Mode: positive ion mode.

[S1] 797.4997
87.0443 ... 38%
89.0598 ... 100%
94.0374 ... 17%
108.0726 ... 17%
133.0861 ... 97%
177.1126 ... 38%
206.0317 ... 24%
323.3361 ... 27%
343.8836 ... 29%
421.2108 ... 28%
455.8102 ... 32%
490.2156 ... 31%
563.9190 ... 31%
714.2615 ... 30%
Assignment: By mass alone: 89.0598 C4H9O2+, 87.0443 C4H7O2+. Commonly read as 89.0598 (polyethylene glycol unit), though other structures fit. The spectrum may be mixed. It comes off at 19 s. CE 35.

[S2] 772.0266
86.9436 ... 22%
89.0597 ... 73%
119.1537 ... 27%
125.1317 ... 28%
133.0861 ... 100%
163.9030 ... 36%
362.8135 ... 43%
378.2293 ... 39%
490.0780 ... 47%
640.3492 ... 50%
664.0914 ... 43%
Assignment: By mass alone: 89.0597 C4H9O2+. Commonly read as 89.0597 (polyethylene glycol unit), though other structures fit. The spectrum may be mixed. It comes off at 19 s. CE 35.

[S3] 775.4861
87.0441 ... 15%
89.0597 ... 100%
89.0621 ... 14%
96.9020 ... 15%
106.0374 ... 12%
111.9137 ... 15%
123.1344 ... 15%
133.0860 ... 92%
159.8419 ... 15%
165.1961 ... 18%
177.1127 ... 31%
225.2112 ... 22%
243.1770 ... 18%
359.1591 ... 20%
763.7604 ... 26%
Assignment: By mass alone: 89.0597 C4H9O2+, 87.0441 C4H7O2+. Commonly read as 89.0597 (polyethylene glycol unit), though other structures fit. It comes off at 23 s. CE 35.

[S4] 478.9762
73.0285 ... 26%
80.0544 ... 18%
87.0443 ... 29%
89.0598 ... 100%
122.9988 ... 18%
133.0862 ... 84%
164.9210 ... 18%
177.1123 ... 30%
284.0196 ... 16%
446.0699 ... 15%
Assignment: By mass alone: 89.0598 C4H9O2+, 87.0443 C4H7O2+, 73.0285 C3H5O2+. Commonly read as 89.0598 (polyethylene glycol unit), though other structures fit. The spectrum may be mixed. It comes off at 23 s. CE 35.

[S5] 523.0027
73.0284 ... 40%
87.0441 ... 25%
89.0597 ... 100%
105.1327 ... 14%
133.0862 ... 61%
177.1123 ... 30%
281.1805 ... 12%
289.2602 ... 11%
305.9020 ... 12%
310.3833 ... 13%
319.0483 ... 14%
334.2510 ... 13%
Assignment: By mass alone: 89.0597 C4H9O2+, 87.0441 C4H7O2+, 73.0284 C3H5O2+. Commonly read as 89.0597 (polyethylene glycol unit), though other structures fit. Tentative formulas, best first: C15H18NaO15P2+ (70% of fragment height). The spectrum may be mixed. It comes off at 31 s. CE 35.

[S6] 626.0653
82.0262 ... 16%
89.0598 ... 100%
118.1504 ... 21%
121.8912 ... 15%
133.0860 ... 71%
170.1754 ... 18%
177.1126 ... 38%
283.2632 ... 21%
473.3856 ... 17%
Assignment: By mass alone: 89.0598 C4H9O2+. Commonly read as 89.0598 (polyethylene glycol unit), though other structures fit. It comes off at 32 s. CE 35.

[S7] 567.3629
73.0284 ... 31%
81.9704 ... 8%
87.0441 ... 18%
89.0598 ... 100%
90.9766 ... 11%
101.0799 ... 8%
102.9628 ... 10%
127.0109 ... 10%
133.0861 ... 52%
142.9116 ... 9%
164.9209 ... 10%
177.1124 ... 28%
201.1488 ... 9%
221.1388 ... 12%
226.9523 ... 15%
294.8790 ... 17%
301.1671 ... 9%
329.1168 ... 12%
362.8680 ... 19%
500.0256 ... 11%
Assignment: By mass alone: 89.0598 C4H9O2+, 87.0441 C4H7O2+, 73.0284 C3H5O2+. Commonly read as 89.0598 (polyethylene glycol unit), though other structures fit. Tentative formulas, best first: C28H52N2NaO8+ (54% of fragment height). The spectrum may be mixed. It comes off at 33 s. CE 35.

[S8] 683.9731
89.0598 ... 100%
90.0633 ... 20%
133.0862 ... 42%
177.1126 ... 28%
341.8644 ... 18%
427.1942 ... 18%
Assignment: By mass alone: 89.0598 C4H9O2+. Commonly read as 89.0598 (polyethylene glycol unit), though other structures fit. The spectrum may be mixed. It comes off at 34 s. CE 35.

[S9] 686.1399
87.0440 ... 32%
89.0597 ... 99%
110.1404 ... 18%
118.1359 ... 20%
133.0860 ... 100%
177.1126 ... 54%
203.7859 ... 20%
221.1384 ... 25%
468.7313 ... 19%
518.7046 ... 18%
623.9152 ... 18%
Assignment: By mass alone: 89.0597 C4H9O2+, 87.0440 C4H7O2+. Commonly read as 89.0597 (polyethylene glycol unit), though other structures fit. Tentative formulas, best first: C22H33NNaO22+ (59% of fragment height). It comes off at 36 s. CE 35.

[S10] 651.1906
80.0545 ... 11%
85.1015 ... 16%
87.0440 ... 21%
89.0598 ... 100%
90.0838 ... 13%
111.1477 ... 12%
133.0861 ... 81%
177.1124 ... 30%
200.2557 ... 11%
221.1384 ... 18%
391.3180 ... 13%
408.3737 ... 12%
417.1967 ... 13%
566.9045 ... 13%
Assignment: Tentative formulas, best first: C28H36NaO16+ (63% of fragment height). Top candidate: [M+Na]+ of C28H36O16. Assuming C28H36NaO16+: assigned ions: 221.1384 C10H21O5+, 177.1124 C8H17O4+, 89.0598 C4H9O2+, 87.0440 C4H7O2+, 85.1015 C6H13+. It comes off at 36 s. CE 35.

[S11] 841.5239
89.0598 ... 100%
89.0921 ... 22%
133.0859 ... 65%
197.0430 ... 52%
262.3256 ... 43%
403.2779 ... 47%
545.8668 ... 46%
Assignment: By mass alone: 89.0598 C4H9O2+. Commonly read as 89.0598 (polyethylene glycol unit), though other structures fit. It comes off at 36 s. CE 35.

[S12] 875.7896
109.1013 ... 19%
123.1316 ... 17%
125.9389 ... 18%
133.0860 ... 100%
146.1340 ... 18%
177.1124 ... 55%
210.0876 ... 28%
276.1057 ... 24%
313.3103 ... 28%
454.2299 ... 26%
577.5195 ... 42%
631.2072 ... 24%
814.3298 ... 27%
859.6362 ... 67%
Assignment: Ion formula probably C55H104NO6+. What was isolated is the M+1 isotope of that ion. It comes off at 38 s. CE 35.

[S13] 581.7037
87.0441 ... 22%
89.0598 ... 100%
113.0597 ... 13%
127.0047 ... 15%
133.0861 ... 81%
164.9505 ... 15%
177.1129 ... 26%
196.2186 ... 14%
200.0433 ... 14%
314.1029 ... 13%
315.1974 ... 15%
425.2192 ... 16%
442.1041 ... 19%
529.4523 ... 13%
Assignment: By mass alone: 113.0597 C6H9O2+, 89.0598 C4H9O2+, 87.0441 C4H7O2+. Commonly read as 89.0598 (polyethylene glycol unit), though other structures fit. It comes off at 45 s. CE 35.

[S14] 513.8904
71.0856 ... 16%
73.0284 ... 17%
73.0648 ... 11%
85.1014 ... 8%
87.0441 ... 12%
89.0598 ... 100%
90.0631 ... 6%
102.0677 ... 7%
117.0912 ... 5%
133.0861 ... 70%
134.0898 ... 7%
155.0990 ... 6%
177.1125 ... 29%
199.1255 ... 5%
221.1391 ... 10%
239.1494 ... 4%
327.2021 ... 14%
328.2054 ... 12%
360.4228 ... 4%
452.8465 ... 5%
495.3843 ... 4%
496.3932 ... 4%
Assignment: By mass alone: 117.0912 C6H13O2+, 89.0598 C4H9O2+, 87.0441 C4H7O2+, 85.1014 C6H13+, 73.0648 C4H9O+, 73.0284 C3H5O2+, 71.0856 C5H11+. Commonly read as 89.0598 (polyethylene glycol unit), though other structures fit. The spectrum may be mixed. It comes off at 45 s. CE 35.

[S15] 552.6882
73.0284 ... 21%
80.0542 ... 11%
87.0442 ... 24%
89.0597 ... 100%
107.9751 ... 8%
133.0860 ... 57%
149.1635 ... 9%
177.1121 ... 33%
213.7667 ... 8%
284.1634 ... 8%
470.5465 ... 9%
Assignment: By mass alone: 89.0597 C4H9O2+, 87.0442 C4H7O2+, 73.0284 C3H5O2+. Commonly read as 89.0597 (polyethylene glycol unit), though other structures fit. The spectrum may be mixed. It comes off at 45 s. CE 35.

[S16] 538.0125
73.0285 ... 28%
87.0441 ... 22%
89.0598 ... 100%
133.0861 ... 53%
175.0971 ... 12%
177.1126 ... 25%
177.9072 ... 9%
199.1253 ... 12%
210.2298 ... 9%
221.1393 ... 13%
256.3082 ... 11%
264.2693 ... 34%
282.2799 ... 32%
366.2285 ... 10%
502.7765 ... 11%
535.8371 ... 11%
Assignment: By mass alone: 89.0598 C4H9O2+, 87.0441 C4H7O2+, 73.0285 C3H5O2+. Commonly read as 89.0598 (polyethylene glycol unit), though other structures fit. The spectrum may be mixed. It comes off at 46 s. CE 35.

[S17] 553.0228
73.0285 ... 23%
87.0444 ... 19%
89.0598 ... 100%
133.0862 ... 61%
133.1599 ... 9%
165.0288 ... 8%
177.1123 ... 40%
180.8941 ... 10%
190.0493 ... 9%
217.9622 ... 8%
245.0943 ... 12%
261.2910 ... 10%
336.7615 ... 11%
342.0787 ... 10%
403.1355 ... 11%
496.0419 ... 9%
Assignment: By mass alone: 89.0598 C4H9O2+, 87.0444 C4H7O2+, 73.0285 C3H5O2+. Commonly read as 89.0598 (polyethylene glycol unit), though other structures fit. The spectrum may be mixed. It comes off at 47 s. CE 35.

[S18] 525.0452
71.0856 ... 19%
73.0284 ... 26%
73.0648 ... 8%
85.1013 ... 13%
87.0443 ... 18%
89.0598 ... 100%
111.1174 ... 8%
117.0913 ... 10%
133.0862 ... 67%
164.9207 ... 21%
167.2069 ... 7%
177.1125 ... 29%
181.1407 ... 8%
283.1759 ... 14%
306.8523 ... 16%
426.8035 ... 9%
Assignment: By mass alone: 117.0913 C6H13O2+, 111.1174 C8H15+, 89.0598 C4H9O2+, 87.0443 C4H7O2+, 85.1013 C6H13+, 73.0648 C4H9O+, 73.0284 C3H5O2+, 71.0856 C5H11+. Commonly read as 89.0598 (polyethylene glycol unit), though other structures fit. The spectrum may be mixed. It comes off at 50 s. CE 35.

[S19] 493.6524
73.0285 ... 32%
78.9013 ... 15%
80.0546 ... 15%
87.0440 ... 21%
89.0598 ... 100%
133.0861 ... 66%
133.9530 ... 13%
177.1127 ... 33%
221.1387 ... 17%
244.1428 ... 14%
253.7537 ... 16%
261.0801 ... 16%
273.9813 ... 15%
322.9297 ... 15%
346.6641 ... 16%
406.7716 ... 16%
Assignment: By mass alone: 89.0598 C4H9O2+, 87.0440 C4H7O2+, 73.0285 C3H5O2+. Commonly read as 89.0598 (polyethylene glycol unit), though other structures fit. It comes off at 52 s. CE 35.

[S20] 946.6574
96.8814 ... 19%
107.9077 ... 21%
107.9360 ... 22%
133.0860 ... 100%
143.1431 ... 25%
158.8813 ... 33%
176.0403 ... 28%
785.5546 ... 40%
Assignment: By mass alone: 143.1431 C9H19O+. It comes off at 57 s. CE 35.

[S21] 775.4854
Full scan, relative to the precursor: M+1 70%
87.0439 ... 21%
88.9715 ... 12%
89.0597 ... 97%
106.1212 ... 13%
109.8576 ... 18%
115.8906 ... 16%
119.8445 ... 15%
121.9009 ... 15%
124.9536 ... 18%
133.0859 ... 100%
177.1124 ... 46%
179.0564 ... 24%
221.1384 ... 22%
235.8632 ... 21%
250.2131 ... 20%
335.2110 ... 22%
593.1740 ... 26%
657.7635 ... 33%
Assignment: By mass alone: 89.0597 C4H9O2+, 87.0439 C4H7O2+. Commonly read as 89.0597 (polyethylene glycol unit), though other structures fit. It comes off at 59 s. CE 35.

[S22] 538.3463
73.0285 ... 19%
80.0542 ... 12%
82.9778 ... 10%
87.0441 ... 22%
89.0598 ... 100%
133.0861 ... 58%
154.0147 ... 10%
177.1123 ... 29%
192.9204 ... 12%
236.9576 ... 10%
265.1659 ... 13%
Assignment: By mass alone: 89.0598 C4H9O2+, 87.0441 C4H7O2+, 73.0285 C3H5O2+. Commonly read as 89.0598 (polyethylene glycol unit), though other structures fit. It comes off at 59 s. CE 35.

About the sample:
Organism: Homo sapiens
Mass spectrometer: Obitrap ID-X Tribrid
Run details: method: reversed-phase C18, positive ESI, lipidomics; clinical group: deceased body donor; decomposition stage: Fresh; time: 2-10 days (fresh, pre-placement); material: tibial bone
Study: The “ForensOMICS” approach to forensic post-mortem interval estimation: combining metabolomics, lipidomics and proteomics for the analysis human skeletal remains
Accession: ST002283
